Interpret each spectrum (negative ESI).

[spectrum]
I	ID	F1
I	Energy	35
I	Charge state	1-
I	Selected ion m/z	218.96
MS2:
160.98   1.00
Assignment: Ion formula probably C8H5Cl2O3-. tR 8.8 min.

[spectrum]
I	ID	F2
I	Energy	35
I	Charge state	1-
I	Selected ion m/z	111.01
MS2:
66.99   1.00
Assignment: Ion formula probably C5H3O3-. Possibly formed in the source. tR 9.0 min.

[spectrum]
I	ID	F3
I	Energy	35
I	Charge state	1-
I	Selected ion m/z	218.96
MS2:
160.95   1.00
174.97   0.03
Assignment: [M-H]- of C8H6Cl2O3; best candidate, uncertain: 2,4-Dichlorophenoxyacetic acid, O=C(O)COc1ccc(Cl)cc1Cl. tR 8.9 min.

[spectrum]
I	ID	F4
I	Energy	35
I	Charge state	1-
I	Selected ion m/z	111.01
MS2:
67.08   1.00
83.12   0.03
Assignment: Ion formula probably C5H3O3-. Possibly formed in the source. tR 8.9 min.

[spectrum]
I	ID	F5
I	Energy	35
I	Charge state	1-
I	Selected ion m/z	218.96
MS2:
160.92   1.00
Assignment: Composition C8H5Cl2O3-; not identified further. This scan alone may not settle the call. tR 8.9 min.

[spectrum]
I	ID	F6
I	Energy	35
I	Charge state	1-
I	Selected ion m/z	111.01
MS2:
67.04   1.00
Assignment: Ion formula probably C5H3O3-. Possibly formed in the source. tR 8.9 min.

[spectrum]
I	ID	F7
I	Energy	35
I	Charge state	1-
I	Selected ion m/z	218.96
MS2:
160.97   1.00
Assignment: Ion formula probably C8H5Cl2O3-. tR 8.8 min.

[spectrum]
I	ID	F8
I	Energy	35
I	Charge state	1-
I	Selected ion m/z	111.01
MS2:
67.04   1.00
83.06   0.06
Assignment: Ion formula probably C5H3O3-. Possibly formed in the source. tR 8.8 min.

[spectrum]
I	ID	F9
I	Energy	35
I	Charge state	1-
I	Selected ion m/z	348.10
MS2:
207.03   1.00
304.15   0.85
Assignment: Tentatively Ampicillin, CC1(C)SC2C(NC(=O)C(N)c3ccccc3)C(=O)N2C1C(=O)O or a related isomer (C16H19N3O4S, [M-H]-). This scan alone may not settle the call. Estimated probability 0.56. tR 8.8 min.
Chance of each structure for C16H19N3O4S [M-H]-: Ampicillin, CC1(C)SC2C(NC(=O)C(N)c3ccccc3)C(=O)N2C1C(=O)O, p=56%; CC1(C)SC2CN(NC(=O)Cc3ccccc3)C(=O)N2C1C(=O)O, p=6%; Penicillin T, CC1(C)SC2C(NC(=O)Cc3ccc(N)cc3)C(=O)N2C1C(=O)O, p=6%; cephradine, CC1=C(C(=O)O)N2C(=O)C(NC(=O)C(N)C3=CCC=CC3)C2SC1, p=4%; none of these, p=28%

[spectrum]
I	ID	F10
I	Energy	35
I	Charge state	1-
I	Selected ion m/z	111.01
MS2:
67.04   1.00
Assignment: Composition C5H3O3-; not identified further. This scan alone may not settle the call. tR 9.0 min.

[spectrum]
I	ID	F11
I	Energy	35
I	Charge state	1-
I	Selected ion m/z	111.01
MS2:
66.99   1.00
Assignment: Ion formula probably C5H3O3-. Possibly formed in the source. tR 8.9 min.

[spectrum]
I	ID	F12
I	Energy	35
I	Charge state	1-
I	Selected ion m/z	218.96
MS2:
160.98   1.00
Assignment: Ion formula probably C8H5Cl2O3-. tR 8.8 min.

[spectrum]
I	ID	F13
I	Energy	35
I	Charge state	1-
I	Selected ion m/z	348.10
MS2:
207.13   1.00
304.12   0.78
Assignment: Ion formula probably C16H18N3O4S-. This scan alone may not settle the call. tR 8.8 min.

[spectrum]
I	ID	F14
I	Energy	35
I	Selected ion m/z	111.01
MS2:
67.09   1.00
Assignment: Ion formula probably C5H3O3-. tR 8.8 min.

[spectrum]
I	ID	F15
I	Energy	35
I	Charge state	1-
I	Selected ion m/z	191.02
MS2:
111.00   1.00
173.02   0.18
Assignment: Ion formula probably C6H7O7-. This scan alone may not settle the call. tR 9.0 min.

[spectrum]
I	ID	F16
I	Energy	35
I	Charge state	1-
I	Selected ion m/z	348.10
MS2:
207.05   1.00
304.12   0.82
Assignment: Tentatively Ampicillin, CC1(C)SC2C(NC(=O)C(N)c3ccccc3)C(=O)N2C1C(=O)O or a related isomer (C16H19N3O4S, [M-H]-). This scan alone may not settle the call. Estimated probability 0.56. tR 8.8 min.
Chance of each structure for C16H19N3O4S [M-H]-: Ampicillin, CC1(C)SC2C(NC(=O)C(N)c3ccccc3)C(=O)N2C1C(=O)O, p=56%; CC1(C)SC2CN(NC(=O)Cc3ccccc3)C(=O)N2C1C(=O)O, p=6%; Penicillin T, CC1(C)SC2C(NC(=O)Cc3ccc(N)cc3)C(=O)N2C1C(=O)O, p=6%; cephradine, CC1=C(C(=O)O)N2C(=O)C(NC(=O)C(N)C3=CCC=CC3)C2SC1, p=4%; none of these, p=28%

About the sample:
Listed for the study as a whole: Jatropha curcas, blank sample
MS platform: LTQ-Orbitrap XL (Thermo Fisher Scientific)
Run details: isolate: KDRI2022_SE15_JC0001; tissue: fruit; dev stage: stage 1 (female flower-buds); organism: Jatropha curcas
Data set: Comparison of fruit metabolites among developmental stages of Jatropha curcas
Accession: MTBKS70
